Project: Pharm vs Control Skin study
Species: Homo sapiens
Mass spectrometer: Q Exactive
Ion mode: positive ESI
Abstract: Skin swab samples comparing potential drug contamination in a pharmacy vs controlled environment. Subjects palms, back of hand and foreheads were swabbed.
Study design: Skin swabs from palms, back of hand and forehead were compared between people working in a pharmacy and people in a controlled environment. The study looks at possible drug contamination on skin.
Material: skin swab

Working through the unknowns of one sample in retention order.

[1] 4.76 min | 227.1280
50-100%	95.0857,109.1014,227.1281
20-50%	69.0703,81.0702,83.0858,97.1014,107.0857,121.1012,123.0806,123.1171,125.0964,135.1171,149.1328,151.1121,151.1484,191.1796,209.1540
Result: C12H19O4+; most likely C12H18O4 as [M+H]+. No structure assigned.
Annotated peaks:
- 69.0703 = C5H9+
- 81.0702 = C6H9+
- 83.0858 = C6H11+
- 95.0857 = C7H11+
- 97.1014 = C7H13+
- 107.0857 = C8H11+
- 109.1014 = C8H13+
- 121.1012 = C9H13+
- 123.0806 = C8H11O+
- 123.1171 = C9H15+
- 125.0964 = C8H13O+
- 135.1171 = C10H15+ (loss of C2H4O4)
- 149.1328 = C11H17+ (loss of CH2O4)
- 151.1121 = C10H15O+ (loss of C2H4O3)
- 227.1281 = C12H19O4+ (precursor)

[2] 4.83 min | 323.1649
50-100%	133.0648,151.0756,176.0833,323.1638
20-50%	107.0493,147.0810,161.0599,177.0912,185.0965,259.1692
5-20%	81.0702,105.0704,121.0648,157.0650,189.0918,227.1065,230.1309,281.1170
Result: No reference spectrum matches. Tentative formulas, best first: C21H23O3+ (97% of fragment height). Under C21H23O3+: main product ions: 281.1170 C18H17O3+, 227.1065 C15H15O2+, 189.0918 C12H13O2+, 185.0965 C13H13O+, 177.0912 C11H13O2+, 161.0599 C10H9O2+, 157.0650 C11H9O+, 151.0756 C9H11O2+, 147.0810 C10H11O+, 133.0648 C9H9O+, 121.0648 C8H9O+, 107.0493 C7H7O+, 105.0704 C8H9+, 81.0702 C6H9+. Neutral losses: C3H6 to 281.1170.

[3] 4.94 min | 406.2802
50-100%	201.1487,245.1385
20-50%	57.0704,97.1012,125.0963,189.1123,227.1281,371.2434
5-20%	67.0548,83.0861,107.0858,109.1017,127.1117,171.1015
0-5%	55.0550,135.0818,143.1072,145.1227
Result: Ion formula probably C20H40NO7+.
Annotated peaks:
- 55.0550 = C4H7+
- 57.0704 = C4H9+
- 67.0548 = C5H7+
- 83.0861 = C6H11+
- 97.1012 = C7H13+
- 107.0858 = C8H11+
- 109.1017 = C8H13+
- 125.0963 = C8H13O+
- 127.1117 = C8H15O+
- 145.1227 = C8H17O2+
- 171.1015 = C9H15O3+
- 189.1123 = C9H17O4+
- 201.1487 = C11H21O3+
- 245.1385 = C12H21O5+
- 371.2434 = C20H35O6+ (loss of H2O + NH3)

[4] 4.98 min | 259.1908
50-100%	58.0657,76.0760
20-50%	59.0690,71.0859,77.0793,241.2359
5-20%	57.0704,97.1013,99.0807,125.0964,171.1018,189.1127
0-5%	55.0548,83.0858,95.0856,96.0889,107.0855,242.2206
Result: The ion is C14H27O4+. This scan alone may not settle the call. Some main peaks are unassigned, so the spectrum may be mixed.

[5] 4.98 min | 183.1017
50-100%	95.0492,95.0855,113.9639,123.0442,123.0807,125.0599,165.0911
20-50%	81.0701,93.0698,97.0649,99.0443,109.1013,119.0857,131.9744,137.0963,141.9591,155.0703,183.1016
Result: C10H15O3+; most likely C10H14O3 as [M+H]+. No structure assigned.
Annotated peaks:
- 81.0701 = C6H9+
- 93.0698 = C7H9+ (loss of C3H6O3)
- 95.0492 = C6H7O+ (loss of C4H8O2)
- 95.0855 = C7H11+ (loss of C3H4O3)
- 97.0649 = C6H9O+ (loss of C4H6O2)
- 99.0443 = C5H7O2+ (loss of C5H8O)
- 109.1013 = C8H13+ (loss of C2H2O3)
- 119.0857 = C9H11+ (loss of CH2O2 + H2O)
- 123.0442 = C7H7O2+ (loss of C3H8O)
- 123.0807 = C8H11O+ (loss of C2H4O2)
- 125.0599 = C7H9O2+ (loss of C3H6O)
- 137.0963 = C9H13O+ (loss of CH2O2)
- 155.0703 = C8H11O3+ (loss of C2H4)
- 165.0911 = C10H13O2+ (loss of H2O)
- 183.1016 = C10H15O3+ (precursor)

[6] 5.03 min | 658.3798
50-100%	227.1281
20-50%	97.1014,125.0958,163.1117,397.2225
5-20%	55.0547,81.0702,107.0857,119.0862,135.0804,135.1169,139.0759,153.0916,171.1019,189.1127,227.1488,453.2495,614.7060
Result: C33H56NO12+; most likely C33H52O12 as [M+NH4]+. No structure assigned.
Annotated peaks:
- 55.0547 = C4H7+
- 81.0702 = C6H9+
- 97.1014 = C7H13+
- 107.0857 = C8H11+
- 119.0862 = C9H11+
- 125.0958 = C8H13O+
- 135.0804 = C9H11O+
- 135.1169 = C10H15+
- 139.0759 = C8H11O2+
- 153.0916 = C9H13O2+
- 163.1117 = C11H15O+
- 171.1019 = C9H15O3+
- 189.1127 = C9H17O4+
- 227.1281 = C12H19O4+
- 397.2225 = C21H33O7+
- 453.2495 = C24H37O8+

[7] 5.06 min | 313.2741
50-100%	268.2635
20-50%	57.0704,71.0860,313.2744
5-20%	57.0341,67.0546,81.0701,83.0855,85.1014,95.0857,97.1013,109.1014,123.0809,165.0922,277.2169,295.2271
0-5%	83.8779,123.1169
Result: The ion is C19H37O3+.

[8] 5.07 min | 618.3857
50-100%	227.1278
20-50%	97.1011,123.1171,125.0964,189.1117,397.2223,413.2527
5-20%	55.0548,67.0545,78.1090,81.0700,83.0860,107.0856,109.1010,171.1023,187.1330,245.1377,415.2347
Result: Ion formula probably C31H56NO11+.
Annotated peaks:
- 55.0548 = C4H7+
- 67.0545 = C5H7+
- 81.0700 = C6H9+
- 83.0860 = C6H11+
- 97.1011 = C7H13+
- 107.0856 = C8H11+
- 109.1010 = C8H13+
- 123.1171 = C9H15+
- 125.0964 = C8H13O+
- 171.1023 = C9H15O3+
- 187.1330 = C10H19O3+
- 189.1117 = C9H17O4+
- 227.1278 = C12H19O4+
- 245.1377 = C12H21O5+
- 397.2223 = C21H33O7+
- 413.2527 = C22H37O7+

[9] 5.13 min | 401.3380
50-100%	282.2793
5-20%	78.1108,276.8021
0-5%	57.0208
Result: Ion formula probably C22H45N2O4+. Likely class: Carboxylic acids and derivatives.
Annotated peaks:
- 282.2793 = C18H36NO+
Candidates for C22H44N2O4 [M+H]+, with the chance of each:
- 0.37 CCCCCCCCCCCCCCCC(=O)NCCN(CCO)CC(=O)O
- 0.63 other

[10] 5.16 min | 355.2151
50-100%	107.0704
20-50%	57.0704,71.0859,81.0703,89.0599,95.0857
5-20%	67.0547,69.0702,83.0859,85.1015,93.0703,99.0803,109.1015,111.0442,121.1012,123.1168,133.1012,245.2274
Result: Tentatively 2-(2-dodecoxyethoxy)ethyl hydrogen sulfate, CCCCCCCCCCCCOCCOCCOS(=O)(=O)O or a related isomer (C16H34O6S, [M+H]+). Likely class: Organic sulfuric acids and derivatives.
Annotated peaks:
- 57.0704 = C4H9+
- 67.0547 = C5H7+
- 69.0702 = C5H9+
- 71.0859 = C5H11+
- 81.0703 = C6H9+
- 83.0859 = C6H11+
- 85.1015 = C6H13+
- 89.0599 = C4H9O2+
- 93.0703 = C7H9+
- 95.0857 = C7H11+
- 99.0803 = C6H11O+
- 107.0704 = C4H11O3+
- 109.1015 = C8H13+
- 111.0442 = C6H7O2+
- 121.1012 = C9H13+
- 123.1168 = C9H15+
- 133.1012 = C10H13+
Candidates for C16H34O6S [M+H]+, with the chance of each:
- 0.68 2-(2-dodecoxyethoxy)ethyl hydrogen sulfate, CCCCCCCCCCCCOCCOCCOS(=O)(=O)O
- 0.32 other

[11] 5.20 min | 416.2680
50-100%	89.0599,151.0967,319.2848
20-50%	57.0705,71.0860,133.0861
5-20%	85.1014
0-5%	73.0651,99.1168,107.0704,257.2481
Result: Tentatively 2-[2-(2-dodecoxyethoxy)ethoxy]ethyl hydrogen sulfate, CCCCCCCCCCCCOCCOCCOCCOS(=O)(=O)O or a related isomer (C18H38O7S, [M+NH4]+). Likely class: Organic sulfuric acids and derivatives.
Annotated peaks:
- 57.0705 = C4H9+
- 71.0860 = C5H11+
- 85.1014 = C6H13+
- 89.0599 = C4H9O2+
- 133.0861 = C6H13O3+
- 151.0967 = C6H15O4+
- 257.2481 = C16H33O2+
- 319.2848 = C18H39O4+ (loss of H3NO3S)
Candidates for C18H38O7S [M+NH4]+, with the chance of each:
- 0.69 2-[2-(2-dodecoxyethoxy)ethoxy]ethyl hydrogen sulfate, CCCCCCCCCCCCOCCOCCOCCOS(=O)(=O)O
- 0.31 other

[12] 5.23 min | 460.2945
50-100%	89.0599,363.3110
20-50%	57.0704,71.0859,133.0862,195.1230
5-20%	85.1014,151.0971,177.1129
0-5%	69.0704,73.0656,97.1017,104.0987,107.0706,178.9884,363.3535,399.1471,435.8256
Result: Likely CCCCCCCCCCCCOCCOCCOCCOCCOS(=O)(=O)O or a close isomer (C20H42O8S, [M+NH4]+). Likely class: Organic sulfuric acids and derivatives.
Annotated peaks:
- 57.0704 = C4H9+
- 69.0704 = C5H9+
- 71.0859 = C5H11+
- 85.1014 = C6H13+
- 89.0599 = C4H9O2+
- 133.0862 = C6H13O3+
- 151.0971 = C6H15O4+
- 177.1129 = C8H17O4+
- 195.1230 = C8H19O5+
- 363.3110 = C20H43O5+ (loss of H3NO3S)
Candidates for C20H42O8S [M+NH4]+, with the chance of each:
- 0.74 CCCCCCCCCCCCOCCOCCOCCOCCOS(=O)(=O)O
- 0.26 other

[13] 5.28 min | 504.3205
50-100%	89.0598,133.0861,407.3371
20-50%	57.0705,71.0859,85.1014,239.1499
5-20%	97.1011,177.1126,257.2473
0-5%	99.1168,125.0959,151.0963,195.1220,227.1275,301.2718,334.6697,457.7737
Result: Likely C12-alkyl-5-ethoxy-sulfate, CCCCCCCCCCCCOCCOCCOCCOCCOCCOS(=O)(=O)O or a close isomer (C22H46O9S, [M+NH4]+).
Annotated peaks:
- 57.0705 = C4H9+
- 71.0859 = C5H11+
- 85.1014 = C6H13+
- 89.0598 = C4H9O2+
- 97.1011 = C7H13+
- 125.0959 = C8H13O+
- 133.0861 = C6H13O3+
- 177.1126 = C8H17O4+
- 195.1220 = C8H19O5+
- 227.1275 = C12H19O4+
- 239.1499 = C10H23O6+
- 257.2473 = C16H33O2+
- 407.3371 = C22H47O6+ (loss of H3NO3S)
Candidates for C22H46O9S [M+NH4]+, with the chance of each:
- 0.72 C12-alkyl-5-ethoxy-sulfate, CCCCCCCCCCCCOCCOCCOCCOCCOCCOS(=O)(=O)O
- 0.28 other

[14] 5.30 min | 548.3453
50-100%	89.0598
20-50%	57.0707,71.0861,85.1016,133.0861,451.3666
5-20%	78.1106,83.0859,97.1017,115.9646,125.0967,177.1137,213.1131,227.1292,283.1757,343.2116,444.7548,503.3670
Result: Tentatively CCCCCCCCCCCCOCCOCCOCCOCCOCCOCCOS(=O)(=O)O or a related isomer (C24H50O10S, [M+NH4]+). Likely class: Organic sulfuric acids and derivatives.
Annotated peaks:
- 57.0707 = C4H9+
- 71.0861 = C5H11+
- 83.0859 = C6H11+
- 85.1016 = C6H13+
- 89.0598 = C4H9O2+
- 97.1017 = C7H13+
- 125.0967 = C8H13O+
- 133.0861 = C6H13O3+
- 213.1131 = C11H17O4+
- 283.1757 = C12H27O7+
Candidates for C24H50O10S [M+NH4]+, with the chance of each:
- 0.55 CCCCCCCCCCCCOCCOCCOCCOCCOCCOCCOS(=O)(=O)O
- 0.45 other

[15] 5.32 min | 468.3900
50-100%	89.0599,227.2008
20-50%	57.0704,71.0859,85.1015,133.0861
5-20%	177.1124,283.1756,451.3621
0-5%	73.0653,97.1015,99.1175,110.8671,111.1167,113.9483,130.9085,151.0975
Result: Tentatively Hexaethylene glycol monododecyl ether, CCCCCCCCCCCCOCCOCCOCCOCCOCCOCCO or a related isomer (C24H50O7, [M+NH4]+). Likely class: Organooxygen compounds.
Annotated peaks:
- 57.0704 = C4H9+
- 71.0859 = C5H11+
- 85.1015 = C6H13+
- 99.1175 = C7H15+
- 227.2008 = C14H27O2+
- 283.1756 = C12H27O7+
- 451.3621 = C24H51O7+ (loss of NH3)
Candidates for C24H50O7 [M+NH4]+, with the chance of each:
- 0.55 Hexaethylene glycol monododecyl ether, CCCCCCCCCCCCOCCOCCOCCOCCOCCOCCO
- 0.45 other

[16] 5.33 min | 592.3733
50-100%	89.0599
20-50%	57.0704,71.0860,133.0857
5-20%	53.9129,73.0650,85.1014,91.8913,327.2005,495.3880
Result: Tentatively CCCCCCCCCCCCOCCOCCOCCOCCOCCOCCOCCOS(=O)(=O)O or a related isomer (C26H54O11S, [M+NH4]+). Likely class: Organic sulfuric acids and derivatives.
Annotated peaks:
- 57.0704 = C4H9+
- 71.0860 = C5H11+
- 73.0650 = C4H9O+
- 85.1014 = C6H13+
- 89.0599 = C4H9O2+
- 133.0857 = C6H13O3+
Candidates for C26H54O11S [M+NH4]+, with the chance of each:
- 0.62 CCCCCCCCCCCCOCCOCCOCCOCCOCCOCCOCCOS(=O)(=O)O
- 0.38 other

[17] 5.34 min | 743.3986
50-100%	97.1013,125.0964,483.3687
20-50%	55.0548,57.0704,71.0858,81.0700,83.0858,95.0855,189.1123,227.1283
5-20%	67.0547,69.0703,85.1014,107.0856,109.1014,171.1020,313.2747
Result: A weak lead: PI 25:1;O2, C34H63O15P, [M+H]+.
Annotated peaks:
- 55.0548 = C4H7+
- 57.0704 = C4H9+
- 67.0547 = C5H7+
- 69.0703 = C5H9+
- 71.0858 = C5H11+
- 81.0700 = C6H9+
- 83.0858 = C6H11+
- 85.1014 = C6H13+
- 95.0855 = C7H11+
- 97.1013 = C7H13+
- 107.0856 = C8H11+
- 109.1014 = C8H13+
- 125.0964 = C8H13O+
- 171.1020 = C9H15O3+
- 189.1123 = C9H17O4+
- 227.1283 = C12H19O4+
- 313.2747 = C19H37O3+
- 483.3687 = C28H51O6+

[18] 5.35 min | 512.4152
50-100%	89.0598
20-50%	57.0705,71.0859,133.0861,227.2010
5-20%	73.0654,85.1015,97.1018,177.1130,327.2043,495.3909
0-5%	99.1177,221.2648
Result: Likely Dodecylheptaglycol, CCCCCCCCCCCCOCCOCCOCCOCCOCCOCCOCCO or a close isomer (C26H54O8, [M+NH4]+). Likely class: Organooxygen compounds.
Annotated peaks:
- 57.0705 = C4H9+
- 71.0859 = C5H11+
- 73.0654 = C4H9O+
- 85.1015 = C6H13+
- 89.0598 = C4H9O2+
- 97.1018 = C7H13+
- 133.0861 = C6H13O3+
- 177.1130 = C8H17O4+
- 227.2010 = C14H27O2+
- 495.3909 = C26H55O8+ (loss of NH3)
Candidates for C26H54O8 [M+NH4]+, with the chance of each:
- 0.71 Dodecylheptaglycol, CCCCCCCCCCCCOCCOCCOCCOCCOCCOCCOCCO
- 0.29 other

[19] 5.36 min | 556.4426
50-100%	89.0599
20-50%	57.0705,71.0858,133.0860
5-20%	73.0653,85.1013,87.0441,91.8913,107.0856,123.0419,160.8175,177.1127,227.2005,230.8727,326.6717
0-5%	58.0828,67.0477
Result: Likely Octaethylene glycol monododecyl ether, CCCCCCCCCCCCOCCOCCOCCOCCOCCOCCOCCOCCO or a close isomer (C28H58O9, [M+NH4]+). Likely class: Organooxygen compounds.
Annotated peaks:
- 57.0705 = C4H9+
- 71.0858 = C5H11+
- 73.0653 = C4H9O+
- 85.1013 = C6H13+
- 87.0441 = C4H7O2+
- 89.0599 = C4H9O2+
- 107.0856 = C8H11+
- 133.0860 = C6H13O3+
- 177.1127 = C8H17O4+
- 227.2005 = C14H27O2+
Candidates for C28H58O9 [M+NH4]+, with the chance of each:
- 0.73 Octaethylene glycol monododecyl ether, CCCCCCCCCCCCOCCOCCOCCOCCOCCOCCOCCOCCO
- 0.27 other

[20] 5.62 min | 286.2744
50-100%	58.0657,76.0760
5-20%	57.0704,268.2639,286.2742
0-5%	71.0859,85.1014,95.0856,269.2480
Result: Tentatively N-(2-hydroxypropyl)tetradecanamide, CCCCCCCCCCCCCC(=O)NCC(C)O or a related isomer (C17H35NO2, [M+H]+). Likely class: Fatty Acyls.
Annotated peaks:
- 57.0704 = C4H9+
- 58.0657 = C3H8N+
- 71.0859 = C5H11+
- 76.0760 = C3H10NO+
- 268.2639 = C17H34NO+ (loss of H2O)
- 269.2480 = C17H33O2+ (loss of NH3)
- 286.2742 = C17H36NO2+ (precursor)
Candidates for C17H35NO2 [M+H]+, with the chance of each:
- 0.59 N-(2-hydroxypropyl)tetradecanamide, CCCCCCCCCCCCCC(=O)NCC(C)O
- 0.41 other

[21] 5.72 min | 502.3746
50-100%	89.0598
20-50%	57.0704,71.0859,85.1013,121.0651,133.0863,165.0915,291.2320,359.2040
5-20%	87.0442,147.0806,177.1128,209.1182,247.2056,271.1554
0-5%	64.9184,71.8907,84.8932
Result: Tentatively CCCCCCCCCc1ccc(OCCOCCOCCOCCOCCOCCO)cc1 or a related isomer (C27H48O7, [M+NH4]+). Likely class: Benzene and substituted derivatives.
Annotated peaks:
- 57.0704 = C4H9+
- 71.0859 = C5H11+
- 85.1013 = C6H13+
- 87.0442 = C4H7O2+
- 121.0651 = C8H9O+
- 147.0806 = C10H11O+
- 165.0915 = C10H13O2+
- 209.1182 = C12H17O3+
- 247.2056 = C17H27O+
Candidates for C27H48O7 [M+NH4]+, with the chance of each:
- 0.21 CCCCCCC(C)(C)c1ccc(OCCOCCOCCOCCOCCOCCO)cc1
- 0.14 CCCCCCCCCc1ccc(OCCOCCOCCOCCOCCOCCO)cc1
- 0.65 other

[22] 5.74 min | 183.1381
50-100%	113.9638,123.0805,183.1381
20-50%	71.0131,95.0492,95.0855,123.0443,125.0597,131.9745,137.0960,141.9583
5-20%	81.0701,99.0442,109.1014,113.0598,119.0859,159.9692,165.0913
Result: C11H19O2+; most likely C11H18O2 as [M+H]+. No structure assigned.
Annotated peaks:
- 71.0131 = C3H3O2+
- 81.0701 = C6H9+
- 95.0492 = C6H7O+ (loss of C5H12O)
- 95.0855 = C7H11+ (loss of C4H8O2)
- 99.0442 = C5H7O2+ (loss of C6H12)
- 109.1014 = C8H13+ (loss of C3H6O2)
- 113.0598 = C6H9O2+ (loss of C5H10)
- 119.0859 = C9H11+ (loss of C2H8O2)
- 123.0805 = C8H11O+ (loss of C3H8O)
- 125.0597 = C7H9O2+ (loss of C4H10)
- 137.0960 = C9H13O+ (loss of C2H6O)
- 183.1381 = C11H19O2+ (precursor)

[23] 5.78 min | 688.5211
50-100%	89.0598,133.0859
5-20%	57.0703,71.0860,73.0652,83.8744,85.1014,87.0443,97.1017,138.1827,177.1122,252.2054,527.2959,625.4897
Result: Tentatively CCCCCCCCCCCCOCCOCCOCCOCCOCCOCCOCCOCCOCCOCCOCCO or a related isomer (C34H70O12, [M+NH4]+). Likely class: Organooxygen compounds.
Annotated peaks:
- 57.0703 = C4H9+
- 71.0860 = C5H11+
- 73.0652 = C4H9O+
- 85.1014 = C6H13+
- 87.0443 = C4H7O2+
- 89.0598 = C4H9O2+
- 97.1017 = C7H13+
- 133.0859 = C6H13O3+
- 177.1122 = C8H17O4+
- 625.4897 = C33H69O10+ (loss of CH5NO2)
Candidates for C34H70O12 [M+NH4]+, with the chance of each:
- 0.56 CCCCCCCCCCCCOCCOCCOCCOCCOCCOCCOCCOCCOCCOCCOCCO
- 0.44 other

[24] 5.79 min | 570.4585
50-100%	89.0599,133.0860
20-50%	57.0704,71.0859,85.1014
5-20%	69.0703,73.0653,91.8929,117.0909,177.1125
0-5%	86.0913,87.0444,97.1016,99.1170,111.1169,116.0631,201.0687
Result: Tentatively CCCCCCCCCCCCCOCCOCCOCCOCCOCCOCCOCCOCCO or a related isomer (C29H60O9, [M+NH4]+). Likely class: Organooxygen compounds.
Annotated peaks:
- 57.0704 = C4H9+
- 69.0703 = C5H9+
- 71.0859 = C5H11+
- 73.0653 = C4H9O+
- 85.1014 = C6H13+
- 87.0444 = C4H7O2+
- 89.0599 = C4H9O2+
- 97.1016 = C7H13+
- 99.1170 = C7H15+
- 117.0909 = C6H13O2+
- 133.0860 = C6H13O3+
- 177.1125 = C8H17O4+
Candidates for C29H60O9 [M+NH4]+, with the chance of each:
- 0.54 CCCCCCCCCCCCCOCCOCCOCCOCCOCCOCCOCCOCCO
- 0.05 CC(C)CCCCCCCCCCOCCOCCOCCOCCOCCOCCOCCOCCO
- 0.04 CCCCCCCCCCCC(C)OCCOCCOCCOCCOCCOCCOCCOCCO
- 0.37 other

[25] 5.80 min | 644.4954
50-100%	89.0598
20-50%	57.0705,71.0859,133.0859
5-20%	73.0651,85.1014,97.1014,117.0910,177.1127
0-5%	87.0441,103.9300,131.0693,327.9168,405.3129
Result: Tentatively CCCCCCCCCCCCOCCOCCOCCOCCOCCOCCOCCOCCOCCOCCO or a related isomer (C32H66O11, [M+NH4]+). Likely class: Organooxygen compounds.
Annotated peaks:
- 57.0705 = C4H9+
- 71.0859 = C5H11+
- 73.0651 = C4H9O+
- 85.1014 = C6H13+
- 87.0441 = C4H7O2+
- 89.0598 = C4H9O2+
- 97.1014 = C7H13+
- 117.0910 = C6H13O2+
- 133.0859 = C6H13O3+
- 177.1127 = C8H17O4+
Candidates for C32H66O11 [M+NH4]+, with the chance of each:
- 0.53 CCCCCCCCCCCCOCCOCCOCCOCCOCCOCCOCCOCCOCCOCCO
- 0.47 other
